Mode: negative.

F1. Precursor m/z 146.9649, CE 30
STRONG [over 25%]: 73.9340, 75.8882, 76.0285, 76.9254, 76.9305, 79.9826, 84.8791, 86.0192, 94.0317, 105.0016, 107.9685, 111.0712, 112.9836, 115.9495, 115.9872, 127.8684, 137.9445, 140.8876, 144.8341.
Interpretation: Reads as inorganic or metal-containing ion. Elutes at 7.1 min.

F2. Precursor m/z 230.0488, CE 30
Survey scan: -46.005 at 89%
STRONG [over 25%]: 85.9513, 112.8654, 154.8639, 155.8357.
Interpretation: Reads as inorganic or metal-containing ion. Elutes at 7.2 min.

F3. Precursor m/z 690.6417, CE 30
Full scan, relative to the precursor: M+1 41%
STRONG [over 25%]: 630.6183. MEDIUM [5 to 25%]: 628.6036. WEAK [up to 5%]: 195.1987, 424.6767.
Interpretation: Tentative composition C44H84NO4-. Elutes at 7.5 min.
Assigned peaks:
  630.6183 C42H80NO2- (C2H4O2 lost)
  628.6036 C42H78NO2- (C2H6O2 lost)

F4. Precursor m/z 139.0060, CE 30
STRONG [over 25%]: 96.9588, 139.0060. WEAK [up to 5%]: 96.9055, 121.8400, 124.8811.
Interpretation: Reads as inorganic or metal-containing ion. Elutes at 11.9 min.

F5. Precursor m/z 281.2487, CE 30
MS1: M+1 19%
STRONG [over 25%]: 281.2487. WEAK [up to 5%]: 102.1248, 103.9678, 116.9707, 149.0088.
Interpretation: Tentative composition C18H33O2-. Elutes at 12.2 min.

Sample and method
Organism: Homo sapiens
Instrument: Thermo Q Exactive HF hybrid Orbitrap
Mass range: lowmz
Method: reversed phase C18, negative mode
Material: iPSC-derived cardiomyocytes
Genotype: HADHA mutant
Treatment: fatty acid supplementation
Time: 12 days
Project: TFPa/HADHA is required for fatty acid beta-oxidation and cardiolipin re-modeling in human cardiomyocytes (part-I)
